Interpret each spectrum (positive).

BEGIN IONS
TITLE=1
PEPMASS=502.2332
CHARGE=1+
70.0654 100 C4H8N+
229.1548 89 C11H21N2O3+
86.0965 17 C5H12N+
87.0554 13 C3H7N2O+
159.0589 13 C6H11N2OS+
159.1491 12 C8H19N2O+
256.0753 9
309.1438 9
104.0529 8 C4H10NS+
230.1583 8
326.1170 7 C14H20N3O4S+
84.0809 7 C5H10N+
145.1341 5 C7H17N2O+
126.0916 5 C7H12NO+
274.0854 5 C10H16N3O4S+
183.1501 4 C10H19N2O+
72.0811 4 C4H10N+
120.0808 4
END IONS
C21H36N5O7S+; most likely C21H35N5O7S as [M+H]+. No structure assigned. (p = 0.90). RT 176 s.

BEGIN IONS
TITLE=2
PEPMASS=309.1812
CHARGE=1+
126.0916 100 C7H12NO+
291.1703 47 C16H23N2O3+ (loss of H2O)
83.0857 35 C6H11+
166.0864 32 C9H12NO2+
55.0547 20 C4H7+
309.1810 10 precursor
292.1736 9
127.0949 8
206.1543 6 C13H20NO+
100.0757 6 C5H10NO+
138.0917 4 C8H12NO+
164.0707 4
165.0742 3
184.0971 3
167.0898 3
123.0443 3
84.0890 3
292.1522 2
END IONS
The ion is C16H25N2O4+. This scan alone may not settle the call. (p = 0.91). RT 173 s.

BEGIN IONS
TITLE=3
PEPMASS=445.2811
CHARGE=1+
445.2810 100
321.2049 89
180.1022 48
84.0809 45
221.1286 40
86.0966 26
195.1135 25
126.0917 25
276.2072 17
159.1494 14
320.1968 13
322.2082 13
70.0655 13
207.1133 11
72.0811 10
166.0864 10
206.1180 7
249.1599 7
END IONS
Ranked ion formulas (unconfirmed): C24H37N4O4+, score 0.31. Low-mass fragments fit 159.1494 C8H19N2O+, 126.0917 C7H12NO+, 86.0966 C5H12N+, 84.0809 C5H10N+, 72.0811 C4H10N+, 70.0655 C4H8N+. Commonly read as 86.0966 (leucine or isoleucine immonium), 84.0809 (lysine or pipecolate immonium), though other structures fit. RT 172 s.

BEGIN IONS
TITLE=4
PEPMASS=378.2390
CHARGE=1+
86.0965 100 C5H12N+
185.1652 72 C10H21N2O+
120.0810 45 C8H10N+
72.0811 42 C4H10N+
327.0868 23
213.1603 19 C11H21N2O2+
233.1653 13 C14H21N2O+
350.2051 11
176.1071 11 C11H14NO+
221.1290 11 C12H17N2O2+
89.0599 8
253.1190 8 C12H17N2O4+
70.0656 8 C4H8N+
166.0868 8 C9H12NO2+
235.1080 7 C12H15N2O3+
267.1685 7
233.1285 7 C13H17N2O2+
187.1451 6 C9H19N2O2+
END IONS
[M+H]+ of C20H31N3O4; a weak lead is Val-Ile-Phe, CCC(C)C(NC(=O)C(N)C(C)C)C(=O)NC(Cc1ccccc1)C(=O)O or something close to it. Likely class: Polypeptides. (p = 0.52). RT 170 s.
Candidates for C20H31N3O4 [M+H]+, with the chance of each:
  Val-Leu-Phe, CC(C)CC(NC(=O)C(N)C(C)C)C(=O)NC(Cc1ccccc1)C(=O)O, p=19%
  Val-Ile-Phe, CCC(C)C(NC(=O)C(N)C(C)C)C(=O)NC(Cc1ccccc1)C(=O)O, p=8%
  other, p=73%

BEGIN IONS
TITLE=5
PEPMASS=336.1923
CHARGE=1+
89.0598 100
133.0862 47
73.0287 24 C3H5O2+
80.0546 16
177.1124 15
102.0676 14
143.1181 10 C7H15N2O+
124.0808 8
87.0441 8 C4H7O2+
120.0810 7 C8H10N+
86.0965 7 C5H12N+
58.0418 6
90.0631 6
155.0992 5
199.1257 5
134.0895 4
166.0865 4
177.1026 4
END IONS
C17H26N3O4+; most likely C17H25N3O4 as [M+H]+. No structure assigned. (p = 0.76). RT 169 s.
Candidates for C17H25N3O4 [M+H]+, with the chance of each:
  Leu-Gly-Phe, CC(C)CC(N)C(=O)NCC(=O)NC(Cc1ccccc1)C(=O)O, p=5%
  Gly-Leu-Phe, CC(C)CC(NC(=O)CN)C(=O)NC(Cc1ccccc1)C(=O)O, p=5%
  other, p=90%

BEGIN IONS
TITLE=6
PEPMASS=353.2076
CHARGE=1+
289.1546 100 C16H21N2O3+ (loss of C2H8O2)
150.0551 62 C8H8NO2+
123.0442 59 C7H7O2+
149.0599 50 C9H9O2+
307.1654 42 C16H23N2O4+ (loss of C2H6O)
272.1281 38 C16H18NO3+ (loss of C2H11NO2)
138.0917 38 C8H12NO+
290.1388 37 C16H20NO4+ (loss of C2H9NO)
122.0602 31 C7H8NO+
196.0974 30 C10H14NO3+
164.0706 24 C9H10NO2+
140.1073 23 C8H14NO+
121.0650 22 C8H9O+
152.0707 21 C8H10NO2+
97.0648 20 C6H9O+
290.1581 20
244.1331 16 C15H18NO2+
126.0916 15 C7H12NO+
END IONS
Ion formula probably C18H29N2O5+. (p = 0.56). RT 178 s.

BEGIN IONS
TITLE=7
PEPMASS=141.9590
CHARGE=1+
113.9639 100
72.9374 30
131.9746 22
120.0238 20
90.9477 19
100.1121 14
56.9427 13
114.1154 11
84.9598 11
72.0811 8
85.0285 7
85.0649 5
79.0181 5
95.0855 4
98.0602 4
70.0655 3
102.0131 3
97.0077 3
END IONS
Reads as inorganic or metal-containing ion. (p = 0.80). RT 170 s.

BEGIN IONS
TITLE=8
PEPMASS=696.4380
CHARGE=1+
89.0598 100 C4H9O2+ (piece *CCOCCO)
133.0862 46 C6H13O3+ (piece *CCOCCOCCO)
87.0442 14 C4H7O2+
177.1124 9 C8H17O4+ (piece *CCOCCOCCOCCO)
86.0965 7
70.0654 5
131.0706 4 C6H11O3+
90.0631 4
175.0970 3
73.0651 3
134.0895 3
84.0445 2
72.0812 2
120.0806 2
91.8892 2
453.7358 2
498.7083 1
141.8858 1
END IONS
[M+NH4]+ of C30H62O16, probably HO-PEG15-OH, OCCOCCOCCOCCOCCOCCOCCOCCOCCOCCOCCOCCOCCOCCOCCO. Likely class: Organooxygen compounds. (p = 0.86). RT 175 s.
Candidates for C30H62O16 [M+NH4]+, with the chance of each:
  HO-PEG15-OH, OCCOCCOCCOCCOCCOCCOCCOCCOCCOCCOCCOCCOCCOCCOCCO, p=86%
  other, p=14%

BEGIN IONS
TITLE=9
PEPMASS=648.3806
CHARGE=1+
89.0598 100 C4H9O2+
87.0442 45 C4H7O2+
133.0863 43 C6H13O3+
99.0442 37 C5H7O2+
111.0441 17 C6H7O2+
86.0965 16
69.0338 16 C4H5O+
155.0703 13 C8H11O3+
70.0655 11
84.0809 10
129.1025 9
83.0494 8 C5H7O+
125.0601 8 C7H9O2+
177.1123 8 C8H17O4+
72.0811 7
120.0813 7
134.0897 5
137.0602 5 C8H9O2+
END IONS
C28H58NO15+; most likely C28H54O15 as [M+NH4]+. No structure assigned. (p = 0.82). RT 168 s.

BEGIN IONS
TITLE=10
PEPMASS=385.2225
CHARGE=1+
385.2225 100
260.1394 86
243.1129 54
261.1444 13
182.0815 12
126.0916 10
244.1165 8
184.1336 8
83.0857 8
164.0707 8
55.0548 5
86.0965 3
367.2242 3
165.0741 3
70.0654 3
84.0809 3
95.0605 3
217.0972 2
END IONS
Ranked ion formulas (unconfirmed): C21H29N4O3+, score 0.35. Low-mass fragments fit 126.0916 C7H12NO+, 83.0857 C6H11+, 55.0548 C4H7+. RT 184 s.

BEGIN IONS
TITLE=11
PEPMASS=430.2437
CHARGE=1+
216.1231 100 C10H18NO4+
159.0918 56
86.0966 51 C5H12N+
84.0809 39 C5H10N+ tetrahydropyridinium (piperidine type)
159.0654 29 C7H11O4+ (piece *CCOC(=O)CCC(=O)OC)
170.0603 25 C11H8NO+
70.0655 22 C4H8N+
123.1169 22 C9H15+
130.0654 18 C9H8N+
72.0811 17 C4H10N+
430.2438 16 precursor
133.0866 16 C6H13O3+
115.0393 15 C5H7O3+ (piece *C(=O)CCC(=O)OC)
273.1229 13
89.0599 12 C4H9O2+ (piece *CCC(=O)OC)
284.1026 11
199.1447 11
301.1295 11 C14H21O7+
END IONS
[M+H]+ of C21H35NO8, probably COC(=O)CCC(=O)OCCN1C(C)(C)CC(OC(=O)CCC(=O)OC)CC1(C)C. This scan alone may not settle the call. (p = 0.73). RT 173 s.
Candidates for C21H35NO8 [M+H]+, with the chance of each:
  COC(=O)CCC(=O)OCCN1C(C)(C)CC(OC(=O)CCC(=O)OC)CC1(C)C, p=73%
  other, p=27%

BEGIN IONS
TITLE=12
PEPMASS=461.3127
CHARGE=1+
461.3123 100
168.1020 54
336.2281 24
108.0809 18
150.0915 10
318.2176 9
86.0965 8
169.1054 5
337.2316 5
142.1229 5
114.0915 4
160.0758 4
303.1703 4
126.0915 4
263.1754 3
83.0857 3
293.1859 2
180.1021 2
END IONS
Ranked ion formulas (unconfirmed): C25H41N4O4+, score 0.73. The first would be C25H40N4O4 as [M+H]+. Assuming C25H41N4O4+: fragment formulas: 336.2281 C18H30N3O3+, 318.2176 C18H28N3O2+, 303.1703 C17H23N2O3+, 293.1859 C16H25N2O3+, 263.1754 C15H23N2O2+, 168.1020 C9H14NO2+, 160.0758 C10H10NO+, 150.0915 C9H12NO+, 142.1229 C8H16NO+, 126.0915 C7H12NO+, 114.0915 C6H12NO+, 108.0809 C7H10N+, 86.0965 C5H12N+, 83.0857 C6H11+. RT 185 s.

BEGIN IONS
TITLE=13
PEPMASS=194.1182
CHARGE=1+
194.1181 100 precursor
138.1281 47 C9H16N+ (loss of C2O2)
166.1228 35 C10H16NO+ (loss of CO)
97.1013 25 C7H13+ (loss of C4H3NO2)
124.1124 25 C8H14N+ (loss of C3H2O2)
152.1071 24 C9H14NO+ (loss of C2H2O)
89.0598 21
98.0602 13 C5H8NO+ (loss of C6H8O)
55.0548 12 C4H7+
135.0443 11 C8H7O2+ (loss of C3H9N)
138.0667 8
93.0700 8 C7H9+
170.9731 8
69.0702 7 C5H9+
135.1172 7 C10H15+ (loss of CHNO2)
108.0809 6 C7H10N+ (loss of C4H6O2)
172.9778 6
139.1313 5
END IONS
Ion formula probably C11H16NO2+. This scan alone may not settle the call. (p = 0.82). RT 172 s.

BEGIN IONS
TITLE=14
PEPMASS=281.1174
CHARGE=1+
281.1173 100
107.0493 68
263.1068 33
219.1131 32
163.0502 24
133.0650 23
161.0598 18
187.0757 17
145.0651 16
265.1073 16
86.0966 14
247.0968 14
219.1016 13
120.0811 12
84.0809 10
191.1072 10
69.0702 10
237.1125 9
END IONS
Losses from the precursor: H2O to 263.1068. Low-mass fragments fit 120.0811 C8H10N+, 107.0493 C7H7O+, 86.0966 C5H12N+, 84.0809 C5H10N+, 69.0702 C5H9+. Commonly read as 120.0811 (phenylalanine immonium), 86.0966 (leucine or isoleucine immonium), though other structures fit. RT 183 s.

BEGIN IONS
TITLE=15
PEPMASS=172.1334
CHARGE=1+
83.0857 100 C6H11+ (loss of C3H7NO2)
98.0965 84 C6H12N+ (loss of C3H6O2)
55.0548 65 C4H7+
126.0916 62 C7H12NO+ (loss of C2H6O)
127.1120 51 C8H15O+ (loss of CH3NO)
172.1333 38 precursor
100.1121 26 C6H14N+ (loss of C3H4O2)
156.1020 25 C8H14NO2+ (loss of CH4)
99.0805 18 C6H11O+ (loss of C3H7NO)
109.1014 17 C8H13+ (loss of CH5NO2)
148.9773 16
130.9666 14
142.1467 12
150.0144 12
86.0965 9 C5H12N+ (loss of C4H6O2)
128.1437 8 C8H18N+ (loss of CO2)
127.0756 8 C7H11O2+ (loss of C2H7N)
81.0702 7 C6H9+ (loss of C3H9NO2)
END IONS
C9H18NO2+; most likely C9H17NO2 as [M+H]+. No structure assigned. (p = 0.81). RT 183 s.

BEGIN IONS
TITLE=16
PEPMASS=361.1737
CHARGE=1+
361.1737 100 precursor
204.0634 71 C9H11NNaO3+
273.1239 11 C15H17N2O3+ (loss of C2H9NaO2)
126.0916 10 C7H12NO+
133.0653 10 C9H9O+
86.0965 10 C5H12N+
148.0737 9 C7H11NNaO+
84.0809 8 C5H10N+
291.1957 8
123.0442 7 C7H7O2+
91.8885 7
205.0669 7
83.0857 6 C6H11+
123.0805 6 C8H11O+
95.0857 5 C7H11+
121.1015 5 C9H13+
184.0431 5
218.0788 5 C10H13NNaO3+
END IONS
Ion formula probably C17H26N2NaO5+. Another ion of the same compound would help confirm this. (p = 0.73). RT 184 s.

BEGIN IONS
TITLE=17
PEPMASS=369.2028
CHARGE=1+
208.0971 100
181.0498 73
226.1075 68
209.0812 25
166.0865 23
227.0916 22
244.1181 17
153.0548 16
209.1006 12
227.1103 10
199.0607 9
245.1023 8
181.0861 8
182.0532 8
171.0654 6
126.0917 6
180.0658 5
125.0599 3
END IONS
Ranked ion formulas (unconfirmed): C18H29N2O6+, score 0.31. Low-mass fragments fit 153.0548 C8H9O3+, 126.0917 C7H12NO+. RT 185 s.

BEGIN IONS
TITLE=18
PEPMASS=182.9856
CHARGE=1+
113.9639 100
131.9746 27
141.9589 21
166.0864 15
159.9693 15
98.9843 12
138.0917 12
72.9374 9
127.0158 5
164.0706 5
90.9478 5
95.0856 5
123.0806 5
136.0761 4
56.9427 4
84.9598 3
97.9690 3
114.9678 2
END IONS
Reads as inorganic or metal-containing ion. (p = 0.80). RT 182 s.

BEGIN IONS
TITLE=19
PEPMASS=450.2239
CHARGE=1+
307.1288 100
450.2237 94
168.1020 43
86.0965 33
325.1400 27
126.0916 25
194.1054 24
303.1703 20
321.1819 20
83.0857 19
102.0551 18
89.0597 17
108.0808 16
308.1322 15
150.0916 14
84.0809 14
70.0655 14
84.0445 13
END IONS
Ranked ion formulas (unconfirmed): C22H32N3O7+, score 0.88. The first would be C22H31N3O7 as [M+H]+. Assuming C22H32N3O7+: fragments: 325.1400 C15H21N2O6+, 321.1819 C17H25N2O4+, 307.1288 C15H19N2O5+, 303.1703 C17H23N2O3+, 168.1020 C9H14NO2+, 150.0916 C9H12NO+, 126.0916 C7H12NO+, 108.0808 C7H10N+, 102.0551 C4H8NO2+, 89.0597 C4H9O2+, 86.0965 C5H12N+, 84.0809 C5H10N+, 84.0445 C4H6NO+, 83.0857 C6H11+, 70.0655 C4H8N+. Losses from the precursor: C5H7NO3 to 321.1819. RT 172 s.

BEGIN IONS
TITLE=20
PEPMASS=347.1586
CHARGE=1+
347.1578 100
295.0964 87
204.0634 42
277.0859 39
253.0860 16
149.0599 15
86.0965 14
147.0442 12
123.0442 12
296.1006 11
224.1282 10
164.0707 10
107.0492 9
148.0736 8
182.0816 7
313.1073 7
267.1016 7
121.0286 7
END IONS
Ion formula probably C16H24N2NaO5+. This scan alone may not settle the call. RT 178 s.

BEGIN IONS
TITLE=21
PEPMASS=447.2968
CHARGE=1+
447.2966 100 precursor
168.1020 49 C9H14NO2+
322.2125 22 C17H28N3O3+
108.0809 15 C7H10N+
150.0915 9 C9H12NO+
304.2019 8 C17H26N3O2+
323.2158 5
169.1053 5
86.0965 4 C5H12N+
160.0757 4 C10H10NO+
128.1073 4 C7H14NO+
303.1704 3 C17H23N2O3+
126.0916 3 C7H12NO+
114.0915 3 C6H12NO+
83.0857 2 C6H11+
293.1860 2 C16H25N2O3+
275.1752 2
55.0547 2
END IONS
Ion formula probably C24H39N4O4+. (p = 0.78). RT 179 s.

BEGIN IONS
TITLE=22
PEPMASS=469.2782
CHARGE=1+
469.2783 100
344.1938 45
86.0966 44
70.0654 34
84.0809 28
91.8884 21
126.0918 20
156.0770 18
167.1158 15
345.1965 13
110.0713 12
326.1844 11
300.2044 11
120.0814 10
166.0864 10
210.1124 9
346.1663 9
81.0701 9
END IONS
Low-mass fragments fit 156.0770 C6H10N3O2+, 126.0918 C7H12NO+, 120.0814 C8H10N+, 110.0713 C5H8N3+, 86.0966 C5H12N+, 84.0809 C5H10N+, 81.0701 C6H9+, 70.0654 C4H8N+. Commonly read as 120.0814 (phenylalanine immonium), 110.0713 (histidine immonium), 86.0966 (leucine or isoleucine immonium), though other structures fit. RT 180 s.

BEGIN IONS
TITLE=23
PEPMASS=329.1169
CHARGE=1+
184.0431 100 C8H10NO2S+
329.1167 72 precursor
177.0550 25 C10H9O3+
72.0811 14 C4H10N+
86.0965 13 C5H12N+
283.1109 13 C13H19N2O3S+ (loss of CH2O2)
185.0468 11
191.0557 8
126.0551 8 C6H8NO2+
149.0600 8 C9H9O2+
84.0809 7 C5H10N+
98.0965 5 C6H12N+
169.1336 5 C9H17N2O+
311.1057 5 C14H19N2O4S+ (loss of H2O)
132.0423 4
124.0760 4
145.0294 4
166.0321 4
END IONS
Ion formula probably C14H21N2O5S+. (p = 0.62). RT 174 s.

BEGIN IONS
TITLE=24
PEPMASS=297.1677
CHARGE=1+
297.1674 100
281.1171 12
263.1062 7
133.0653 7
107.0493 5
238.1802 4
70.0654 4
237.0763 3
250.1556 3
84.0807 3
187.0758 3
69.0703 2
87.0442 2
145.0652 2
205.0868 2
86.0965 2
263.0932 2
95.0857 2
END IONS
Low-mass fragments fit 95.0857 C7H11+, 87.0442 C4H7O2+, 86.0965 C5H12N+, 84.0807 C5H10N+, 70.0654 C4H8N+, 69.0703 C5H9+. Commonly read as 84.0807 (lysine or pipecolate immonium), 70.0654 (proline immonium), though other structures fit. RT 181 s.

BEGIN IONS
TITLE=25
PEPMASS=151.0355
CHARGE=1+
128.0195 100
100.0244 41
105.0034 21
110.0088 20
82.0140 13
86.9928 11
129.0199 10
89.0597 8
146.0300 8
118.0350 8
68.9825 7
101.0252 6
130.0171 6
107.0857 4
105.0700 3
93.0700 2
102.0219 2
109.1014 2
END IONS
Likely magnesium adduct ion: MgC5H7N2O2+. (p = 0.79). RT 183 s.
